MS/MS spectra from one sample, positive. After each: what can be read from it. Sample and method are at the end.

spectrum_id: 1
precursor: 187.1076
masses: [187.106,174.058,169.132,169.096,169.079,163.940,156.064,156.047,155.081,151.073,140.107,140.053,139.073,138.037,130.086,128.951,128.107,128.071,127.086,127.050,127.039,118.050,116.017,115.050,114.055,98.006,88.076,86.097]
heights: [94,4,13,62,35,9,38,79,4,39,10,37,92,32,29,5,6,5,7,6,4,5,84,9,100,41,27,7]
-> By mass alone: 140.107 C8H14NO+, 130.086 C6H12NO2+, 128.107 C7H14NO+, 128.071 C6H10NO2+, 127.086 C6H11N2O+, 127.050 C5H7N2O2+, 115.050 C4H7N2O2+, 114.055 C5H8NO2+, 88.076 C4H10NO+, 86.097 C5H12N+. No formula scored well. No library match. Elutes at 81 s.

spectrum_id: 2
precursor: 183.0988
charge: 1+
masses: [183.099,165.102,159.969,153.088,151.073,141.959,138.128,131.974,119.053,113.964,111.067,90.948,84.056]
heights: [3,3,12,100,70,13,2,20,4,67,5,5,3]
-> Ion formula probably C6H11N6O+. This ion alone may not settle the call. Elutes at 82 s.
Peak assignments: 183.099 C6H11N6O+ (precursor); 111.067 C4H7N4+

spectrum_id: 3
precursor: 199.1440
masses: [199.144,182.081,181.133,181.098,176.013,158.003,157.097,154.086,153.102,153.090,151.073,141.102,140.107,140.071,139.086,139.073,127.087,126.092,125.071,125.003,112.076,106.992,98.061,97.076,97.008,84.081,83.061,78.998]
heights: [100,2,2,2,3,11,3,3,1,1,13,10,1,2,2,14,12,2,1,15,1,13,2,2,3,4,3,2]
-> Ion formula probably C10H19N2O2+. Elutes at 82 s.

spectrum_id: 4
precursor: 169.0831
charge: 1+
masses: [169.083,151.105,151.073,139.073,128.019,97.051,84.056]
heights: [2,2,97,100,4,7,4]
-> Ion formula probably C5H9N6O+. Elutes at 83 s.
Peak assignments: 169.083 C5H9N6O+ (precursor); 84.056 C3H6N3+

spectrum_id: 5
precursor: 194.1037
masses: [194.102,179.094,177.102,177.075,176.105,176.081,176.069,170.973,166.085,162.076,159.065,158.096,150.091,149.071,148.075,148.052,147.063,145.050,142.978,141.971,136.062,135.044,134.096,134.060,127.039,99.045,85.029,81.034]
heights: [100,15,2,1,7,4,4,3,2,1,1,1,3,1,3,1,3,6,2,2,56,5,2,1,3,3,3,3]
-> By mass alone: 150.091 C9H12NO+, 148.075 C9H10NO+, 136.062 C5H6N5+. Possible markers: 136.062 (protonated adenine). Candidate ion formulas, none certain: C8H12N5O+ 0.16. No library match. Elutes at 83 s.

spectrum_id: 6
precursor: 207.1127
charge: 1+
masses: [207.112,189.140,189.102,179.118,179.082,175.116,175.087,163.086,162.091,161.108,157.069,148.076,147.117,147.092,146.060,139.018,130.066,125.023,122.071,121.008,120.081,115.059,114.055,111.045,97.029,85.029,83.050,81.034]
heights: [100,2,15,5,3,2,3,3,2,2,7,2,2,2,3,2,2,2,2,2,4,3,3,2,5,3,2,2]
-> Precursor loses H2O to 189.102, CO to 179.118, C2H4 to 179.082, CH4O to 175.087. By mass alone: 161.108 C10H13N2+, 148.076 C9H10NO+, 147.092 C9H11N2+, 130.066 C9H8N+, 120.081 C8H10N+, 114.055 C5H8NO2+, 111.045 C6H7O2+, 97.029 C5H5O2+, 85.029 C4H5O2+, 83.050 C5H7O+. Possible markers: 120.081 (phenylalanine immonium). No formula scored well. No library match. Elutes at 85 s.

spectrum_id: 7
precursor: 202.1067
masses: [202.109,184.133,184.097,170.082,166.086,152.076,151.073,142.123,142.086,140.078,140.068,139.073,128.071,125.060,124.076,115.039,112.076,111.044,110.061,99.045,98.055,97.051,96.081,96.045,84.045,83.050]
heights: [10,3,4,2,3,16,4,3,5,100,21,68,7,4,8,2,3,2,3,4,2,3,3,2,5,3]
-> Ion formula C9H16NO4+; adduct and structure open. A better scan would help confirm this. Some main peaks are unassigned, so the spectrum may be mixed. Elutes at 86 s.

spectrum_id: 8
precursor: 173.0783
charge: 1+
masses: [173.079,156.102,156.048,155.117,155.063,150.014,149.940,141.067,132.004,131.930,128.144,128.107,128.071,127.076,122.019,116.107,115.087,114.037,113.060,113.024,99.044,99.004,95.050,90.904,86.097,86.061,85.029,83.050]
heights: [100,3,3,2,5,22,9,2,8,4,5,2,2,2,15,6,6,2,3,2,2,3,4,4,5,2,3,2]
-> By mass alone: 141.067 C6H9N2O2+, 128.071 C6H10NO2+, 115.087 C5H11N2O+, 113.024 C5H5O3+, 99.044 C5H7O2+. No formula scored well. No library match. Elutes at 87 s.

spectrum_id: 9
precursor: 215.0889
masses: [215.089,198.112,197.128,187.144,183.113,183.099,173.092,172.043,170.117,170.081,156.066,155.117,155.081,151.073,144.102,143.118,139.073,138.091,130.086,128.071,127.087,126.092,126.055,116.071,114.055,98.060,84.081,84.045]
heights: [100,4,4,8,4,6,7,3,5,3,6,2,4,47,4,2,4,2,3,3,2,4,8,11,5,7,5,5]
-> Ion formula probably C8H16NaO5+. A better scan would help confirm this. Elutes at 95 s.

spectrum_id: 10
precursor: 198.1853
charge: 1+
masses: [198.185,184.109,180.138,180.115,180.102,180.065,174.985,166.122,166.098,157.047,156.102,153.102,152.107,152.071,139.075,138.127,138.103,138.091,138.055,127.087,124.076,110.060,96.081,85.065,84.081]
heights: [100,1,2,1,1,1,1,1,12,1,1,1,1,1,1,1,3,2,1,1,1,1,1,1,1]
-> Ion formula probably C12H24NO+. This spectrum alone may not be enough to confirm it. Elutes at 95 s.

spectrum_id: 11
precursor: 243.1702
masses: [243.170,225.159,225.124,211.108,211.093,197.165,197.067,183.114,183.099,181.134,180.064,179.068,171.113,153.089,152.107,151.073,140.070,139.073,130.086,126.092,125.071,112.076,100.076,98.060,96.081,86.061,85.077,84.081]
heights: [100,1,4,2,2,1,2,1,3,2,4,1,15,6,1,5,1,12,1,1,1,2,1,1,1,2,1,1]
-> Ion formula probably C12H23N2O3+. Elutes at 99 s.

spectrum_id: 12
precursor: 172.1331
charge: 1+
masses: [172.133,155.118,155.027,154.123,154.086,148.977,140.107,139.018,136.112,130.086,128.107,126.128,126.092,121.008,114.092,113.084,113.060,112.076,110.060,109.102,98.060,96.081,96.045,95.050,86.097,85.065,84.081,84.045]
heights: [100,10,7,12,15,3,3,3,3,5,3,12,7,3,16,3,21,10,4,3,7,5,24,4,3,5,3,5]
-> Likely formula C9H17NO2 ([M+H]+, ion C9H18NO2+). Elutes at 99 s.
Peak assignments: 172.133 C9H18NO2+ (precursor); 154.123 C9H16NO+; 140.107 C8H14NO+; 136.112 C9H14N+; 130.086 C6H12NO2+; 128.107 C7H14NO+; 126.128 C8H16N+; 126.092 C7H12NO+; 114.092 C6H12NO+; 113.060 C6H9O2+; 112.076 C6H10NO+; 110.060 C6H8NO+; 109.102 C8H13+; 98.060 C5H8NO+; 96.081 C6H10N+; 95.050 C6H7O+; 86.097 C5H12N+; 85.065 C5H9O+; 84.081 C5H10N+; 84.045 C4H6NO+

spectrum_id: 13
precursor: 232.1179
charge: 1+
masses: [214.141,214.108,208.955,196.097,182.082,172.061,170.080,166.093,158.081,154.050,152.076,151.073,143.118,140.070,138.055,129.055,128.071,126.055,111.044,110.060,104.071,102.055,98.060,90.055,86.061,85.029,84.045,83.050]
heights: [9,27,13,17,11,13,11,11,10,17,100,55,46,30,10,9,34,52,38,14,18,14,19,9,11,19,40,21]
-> Ion formula C10H18NO5+; adduct and structure open. A better scan would help confirm this. Elutes at 100 s.
Peak assignments: 214.108 C10H16NO4+; 196.097 C10H14NO3+; 182.082 C9H12NO3+; 172.061 C7H10NO4+; 170.080 C8H12NO3+; 158.081 C7H12NO3+; 154.050 C7H8NO3+; 140.070 C7H10NO2+; 138.055 C7H8NO2+; 129.055 C6H9O3+; 128.071 C6H10NO2+; 126.055 C6H8NO2+; 111.044 C6H7O2+; 110.060 C6H8NO+; 104.071 C4H10NO2+; 102.055 C4H8NO2+; 98.060 C5H8NO+; 90.055 C3H8NO2+; 86.061 C4H8NO+; 85.029 C4H5O2+; 84.045 C4H6NO+; 83.050 C5H7O+

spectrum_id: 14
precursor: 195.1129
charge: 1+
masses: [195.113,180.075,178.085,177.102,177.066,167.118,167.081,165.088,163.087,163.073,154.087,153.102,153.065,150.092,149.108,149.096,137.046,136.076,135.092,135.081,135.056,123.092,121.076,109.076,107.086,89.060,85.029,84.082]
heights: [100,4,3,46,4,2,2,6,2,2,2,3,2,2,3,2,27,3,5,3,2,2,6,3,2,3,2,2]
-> Likely formula C10H14N2O2 ([M+H]+, ion C10H15N2O2+). Elutes at 100 s.
Peak assignments: 195.113 C10H15N2O2+ (precursor); 177.102 C10H13N2O+; 167.081 C8H11N2O2+; 153.102 C8H13N2O+; 153.065 C7H9N2O2+; 150.092 C9H12NO+; 149.108 C9H13N2+; 136.076 C8H10NO+; 135.092 C8H11N2+; 135.081 C9H11O+; 121.076 C7H9N2+; 109.076 C6H9N2+

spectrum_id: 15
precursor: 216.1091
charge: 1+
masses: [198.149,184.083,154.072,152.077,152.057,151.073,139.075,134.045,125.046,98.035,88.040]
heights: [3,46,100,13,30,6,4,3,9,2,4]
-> Likely formula C7H13N5O3 ([M+H]+, ion C7H14N5O3+). Elutes at 102 s.
Peak assignments: 184.083 C6H10N5O2+; 154.072 C5H8N5O+; 152.057 C5H6N5O+; 125.046 C4H5N4O+

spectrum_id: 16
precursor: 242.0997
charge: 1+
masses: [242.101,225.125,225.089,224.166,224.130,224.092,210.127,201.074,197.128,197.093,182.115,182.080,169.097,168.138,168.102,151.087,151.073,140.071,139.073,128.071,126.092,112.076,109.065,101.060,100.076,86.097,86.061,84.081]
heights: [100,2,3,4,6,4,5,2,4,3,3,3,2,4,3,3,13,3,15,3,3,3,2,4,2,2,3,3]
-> Ion formula probably C9H17NNaO5+. Elutes at 103 s.
Peak assignments: 242.101 C9H17NNaO5+ (precursor); 201.074 C7H14NaO5+; 182.080 C7H13NNaO3+; 168.102 C9H14NO2+; 151.073 C7H12NaO2+; 140.071 C7H10NO2+; 139.073 C6H12NaO2+; 128.071 C6H10NO2+; 126.092 C7H12NO+; 112.076 C6H10NO+; 109.065 C7H9O+; 101.060 C5H9O2+; 100.076 C5H10NO+; 86.097 C5H12N+; 86.061 C4H8NO+; 84.081 C5H10N+

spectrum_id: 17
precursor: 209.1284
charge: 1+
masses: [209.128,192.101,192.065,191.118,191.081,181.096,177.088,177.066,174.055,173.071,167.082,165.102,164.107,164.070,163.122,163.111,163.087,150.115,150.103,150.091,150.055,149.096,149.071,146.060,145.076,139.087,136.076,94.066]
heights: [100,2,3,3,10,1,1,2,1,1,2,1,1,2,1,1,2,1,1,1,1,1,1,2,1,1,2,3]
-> Ion formula probably C11H17N2O2+. Elutes at 110 s.

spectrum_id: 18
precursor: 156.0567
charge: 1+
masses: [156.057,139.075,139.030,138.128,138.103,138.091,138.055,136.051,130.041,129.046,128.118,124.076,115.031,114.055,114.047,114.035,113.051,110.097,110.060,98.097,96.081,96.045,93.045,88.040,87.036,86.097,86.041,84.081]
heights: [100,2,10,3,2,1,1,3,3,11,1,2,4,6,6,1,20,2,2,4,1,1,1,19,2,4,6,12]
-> Ion formula probably C6H7FN3O+. Elutes at 111 s.
Peak assignments: 156.057 C6H7FN3O+ (precursor); 139.030 C6H4FN2O+; 136.051 C6H6N3O+; 130.041 C4H5FN3O+; 129.046 C5H6FN2O+; 115.031 C4H4FN2O+; 114.047 C4H5FN3+; 114.035 C5H5FNO+; 113.051 C5H6FN2+; 96.045 C5H6NO+; 87.036 C3H4FN2+; 86.041 C4H5FN+

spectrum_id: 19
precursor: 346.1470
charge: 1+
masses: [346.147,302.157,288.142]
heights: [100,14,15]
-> Likely formula C13H25NO8 ([M+Na]+, ion C13H25NNaO8+). This ion alone may not settle the call. Elutes at 116 s.
Peak assignments: 346.147 C13H25NNaO8+ (precursor); 302.157 C12H25NNaO6+; 288.142 C11H23NNaO6+

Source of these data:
Source given for the study: environmental samples
Instrument: Q Exactive
Preparation in this study: Seawater solid-phase extraction on PPL cartridges, analysed by untargeted LC-MS/MS on a Q Exactive.
Run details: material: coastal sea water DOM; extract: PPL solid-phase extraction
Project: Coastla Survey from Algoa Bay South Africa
